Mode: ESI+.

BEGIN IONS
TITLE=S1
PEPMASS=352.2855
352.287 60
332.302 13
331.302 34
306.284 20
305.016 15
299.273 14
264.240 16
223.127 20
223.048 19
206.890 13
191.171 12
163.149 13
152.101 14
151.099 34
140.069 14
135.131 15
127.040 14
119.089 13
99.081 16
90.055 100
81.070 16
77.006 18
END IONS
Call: Ion formula C21H38NO3+; adduct and structure open. Much of the strong signal is not assigned to this ion. Eluted at 566 s.

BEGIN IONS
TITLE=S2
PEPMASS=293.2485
293.248 100 C19H33O2+ (precursor)
262.226 4
261.224 14
243.214 7
237.189 4
223.170 5 C14H23O2+ (C5H10 lost)
209.157 5
177.166 5
177.126 4
161.133 3 C12H17+
151.151 4
149.132 5 C11H17+
147.118 3 C11H15+
137.132 13 C10H17+
135.117 7 C10H15+
123.116 17 C9H15+
121.101 6 C9H13+
109.101 18 C8H13+
107.086 4 C8H11+
96.089 4
95.086 28 C7H11+
81.069 22
END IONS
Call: Tentatively the lipid FA 18:3 methyl ester (C19H32O2, [M+H]+). Eluted at 568 s.

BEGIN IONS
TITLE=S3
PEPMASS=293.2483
293.249 100 C19H33O2+ (precursor)
261.223 14 C18H29O+ (CH4O lost)
243.211 7 C18H27+ (CH6O2 lost)
223.173 4
209.156 5
187.146 4
177.128 5 C12H17O+
173.131 6
165.128 4 C11H17O+
161.133 5 C12H17+
155.107 5 C9H15O2+
151.149 8 C11H19+
147.120 5
137.134 17
137.104 3
123.117 14 C9H15+
109.101 23 C8H13+
107.087 4
95.085 19 C7H11+
93.068 5
83.084 4
81.069 19 C6H9+
END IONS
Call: Tentatively the lipid FA 18:3 methyl ester (C19H32O2, [M+H]+). Eluted at 569 s.

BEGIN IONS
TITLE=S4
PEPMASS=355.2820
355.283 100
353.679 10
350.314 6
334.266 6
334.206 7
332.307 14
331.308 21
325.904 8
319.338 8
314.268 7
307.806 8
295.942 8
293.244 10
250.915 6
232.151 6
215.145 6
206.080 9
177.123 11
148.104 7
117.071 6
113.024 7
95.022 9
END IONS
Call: Small ions: 117.071 C9H9+, 113.024 C5H5O3+. Eluted at 569 s.

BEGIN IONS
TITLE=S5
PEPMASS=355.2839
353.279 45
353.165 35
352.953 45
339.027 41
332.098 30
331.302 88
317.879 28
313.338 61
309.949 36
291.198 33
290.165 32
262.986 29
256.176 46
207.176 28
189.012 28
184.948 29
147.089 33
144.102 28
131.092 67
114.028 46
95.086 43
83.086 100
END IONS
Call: Small ions: 144.102 C7H14NO2+, 95.086 C7H11+, 83.086 C6H11+. Eluted at 575 s.

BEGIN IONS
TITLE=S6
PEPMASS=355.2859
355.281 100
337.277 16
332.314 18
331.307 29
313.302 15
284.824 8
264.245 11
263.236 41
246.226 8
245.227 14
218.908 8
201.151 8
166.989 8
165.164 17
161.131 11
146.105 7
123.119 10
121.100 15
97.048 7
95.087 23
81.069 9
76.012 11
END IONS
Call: Small ions: 165.164 C12H21+. Eluted at 578 s.

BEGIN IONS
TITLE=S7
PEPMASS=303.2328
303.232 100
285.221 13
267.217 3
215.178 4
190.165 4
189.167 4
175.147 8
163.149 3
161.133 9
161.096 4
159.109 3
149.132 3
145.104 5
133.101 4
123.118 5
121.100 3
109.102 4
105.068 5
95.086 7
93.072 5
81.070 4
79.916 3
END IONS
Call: Ion formula C20H31O2+; adduct and structure open. Eluted at 581 s.

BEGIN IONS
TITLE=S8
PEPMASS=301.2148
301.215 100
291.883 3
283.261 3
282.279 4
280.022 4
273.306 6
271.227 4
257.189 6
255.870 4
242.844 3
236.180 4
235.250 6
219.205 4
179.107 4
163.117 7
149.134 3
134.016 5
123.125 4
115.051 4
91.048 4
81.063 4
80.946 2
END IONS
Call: Tentative composition C18H30NaO2+. Another ion of the same compound would help confirm this. Eluted at 583 s.

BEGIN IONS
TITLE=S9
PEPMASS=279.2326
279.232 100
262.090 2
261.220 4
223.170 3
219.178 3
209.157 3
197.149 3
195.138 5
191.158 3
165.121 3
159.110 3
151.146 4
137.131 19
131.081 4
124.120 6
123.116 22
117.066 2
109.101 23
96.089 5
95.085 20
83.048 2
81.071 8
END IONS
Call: Ion formula C18H31O2+; adduct and structure open. Eluted at 584 s.

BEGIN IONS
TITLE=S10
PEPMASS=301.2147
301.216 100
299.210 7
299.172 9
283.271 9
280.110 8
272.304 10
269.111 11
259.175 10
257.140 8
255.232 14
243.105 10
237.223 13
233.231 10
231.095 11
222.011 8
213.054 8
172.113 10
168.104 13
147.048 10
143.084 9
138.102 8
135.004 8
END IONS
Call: Ion formula C18H30NaO2+; adduct and structure open. Another ion of the same compound would help confirm this. Eluted at 584 s.

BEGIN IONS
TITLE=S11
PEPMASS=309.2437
307.127 5
285.176 6
278.220 28
277.216 100 C18H29O2+ (CH4O lost)
259.198 6
250.229 6
249.223 11 C17H29O+ (C2H4O2 lost)
231.210 10 C17H27+ (C2H6O3 lost)
195.137 7 C12H19O2+
187.149 11
179.144 7 C12H19O+
175.105 5
171.103 11
161.132 7 C12H17+
157.090 5
151.108 13
134.103 5
123.119 6
123.078 11
117.065 6
99.082 8
95.083 6
END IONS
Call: Tentative composition C19H33O3+. Eluted at 586 s.

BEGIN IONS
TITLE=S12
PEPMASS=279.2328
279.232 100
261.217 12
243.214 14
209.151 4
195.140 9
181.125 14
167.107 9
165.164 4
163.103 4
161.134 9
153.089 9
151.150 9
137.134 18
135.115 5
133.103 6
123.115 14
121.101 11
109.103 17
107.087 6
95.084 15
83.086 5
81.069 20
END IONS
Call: Ion formula C18H31O2+; adduct and structure open. This scan alone may not settle the call. Eluted at 587 s.

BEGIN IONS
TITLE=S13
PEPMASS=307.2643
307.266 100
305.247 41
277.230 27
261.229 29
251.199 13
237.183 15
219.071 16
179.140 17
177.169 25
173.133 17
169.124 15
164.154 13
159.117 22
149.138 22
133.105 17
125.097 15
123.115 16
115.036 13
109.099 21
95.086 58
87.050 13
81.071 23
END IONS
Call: Small ions: 95.086 C7H11+. Eluted at 590 s.

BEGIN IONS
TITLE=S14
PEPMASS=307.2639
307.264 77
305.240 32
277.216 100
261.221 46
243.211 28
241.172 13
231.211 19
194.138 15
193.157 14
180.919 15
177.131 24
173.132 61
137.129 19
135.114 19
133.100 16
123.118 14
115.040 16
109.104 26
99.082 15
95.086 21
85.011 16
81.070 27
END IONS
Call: Tentatively the lipid FA 18:3 ethyl ester (C20H34O2, [M+H]+). Eluted at 593 s.

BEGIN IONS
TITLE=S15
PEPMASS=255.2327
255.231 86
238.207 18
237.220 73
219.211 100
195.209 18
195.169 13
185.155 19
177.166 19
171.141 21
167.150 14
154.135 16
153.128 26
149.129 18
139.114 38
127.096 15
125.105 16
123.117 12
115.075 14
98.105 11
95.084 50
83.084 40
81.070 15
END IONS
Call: Ion formula C16H31O2+; adduct and structure open. Eluted at 599 s.

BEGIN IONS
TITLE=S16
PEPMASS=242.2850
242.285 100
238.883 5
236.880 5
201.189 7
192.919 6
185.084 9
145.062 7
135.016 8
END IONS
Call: Ion formula C16H36N+; adduct and structure open. Eluted at 600 s.

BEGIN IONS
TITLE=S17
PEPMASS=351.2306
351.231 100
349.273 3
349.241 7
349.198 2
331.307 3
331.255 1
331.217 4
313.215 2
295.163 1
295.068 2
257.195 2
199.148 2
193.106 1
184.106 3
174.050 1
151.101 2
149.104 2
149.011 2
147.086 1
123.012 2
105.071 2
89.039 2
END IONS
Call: Ion formula C22H32NaO2+; adduct and structure open. Another ion of the same compound would help confirm this. Eluted at 603 s.

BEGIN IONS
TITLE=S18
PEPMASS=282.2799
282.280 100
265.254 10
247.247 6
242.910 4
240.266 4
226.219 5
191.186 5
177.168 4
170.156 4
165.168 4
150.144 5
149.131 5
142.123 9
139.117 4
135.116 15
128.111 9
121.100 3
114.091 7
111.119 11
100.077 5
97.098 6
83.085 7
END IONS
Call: Likely the lipid FA 18:1 amide (C18H35NO, [M+H]+). Eluted at 605 s.

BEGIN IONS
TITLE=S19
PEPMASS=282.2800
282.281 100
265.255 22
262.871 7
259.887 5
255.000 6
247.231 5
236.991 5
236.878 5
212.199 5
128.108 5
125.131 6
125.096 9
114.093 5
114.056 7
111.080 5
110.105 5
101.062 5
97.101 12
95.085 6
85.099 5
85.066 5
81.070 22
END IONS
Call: Ion formula C18H36NO+; adduct and structure open. Eluted at 607 s.

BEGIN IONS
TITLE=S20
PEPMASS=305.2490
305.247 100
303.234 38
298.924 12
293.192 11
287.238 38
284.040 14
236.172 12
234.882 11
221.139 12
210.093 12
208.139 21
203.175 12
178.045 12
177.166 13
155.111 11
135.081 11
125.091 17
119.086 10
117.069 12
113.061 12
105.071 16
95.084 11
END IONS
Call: Tentative composition C20H33O2+. Eluted at 613 s.

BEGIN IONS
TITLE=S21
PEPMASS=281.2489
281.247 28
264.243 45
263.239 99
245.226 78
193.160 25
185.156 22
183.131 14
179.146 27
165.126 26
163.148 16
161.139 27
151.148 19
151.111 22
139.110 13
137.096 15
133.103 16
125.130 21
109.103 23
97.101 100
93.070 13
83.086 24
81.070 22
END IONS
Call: Ion formula C18H33O2+; adduct and structure open. This scan alone may not settle the call. Eluted at 613 s.

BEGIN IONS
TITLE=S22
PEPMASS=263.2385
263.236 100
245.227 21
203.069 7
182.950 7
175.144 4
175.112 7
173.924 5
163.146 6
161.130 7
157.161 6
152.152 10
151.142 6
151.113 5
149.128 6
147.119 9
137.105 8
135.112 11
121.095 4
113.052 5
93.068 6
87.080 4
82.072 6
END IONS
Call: Ion formula C18H31O+; adduct and structure open. This scan alone may not settle the call. Eluted at 614 s.

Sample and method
Source: Mus musculus
Mass spectrometer: Bruker impact HD (Q-TOF)
Preparation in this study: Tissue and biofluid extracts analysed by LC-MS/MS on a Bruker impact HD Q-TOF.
Material: maternal liver
Time: embryonic day 17.5
Treatment: saline (vehicle control)
Study: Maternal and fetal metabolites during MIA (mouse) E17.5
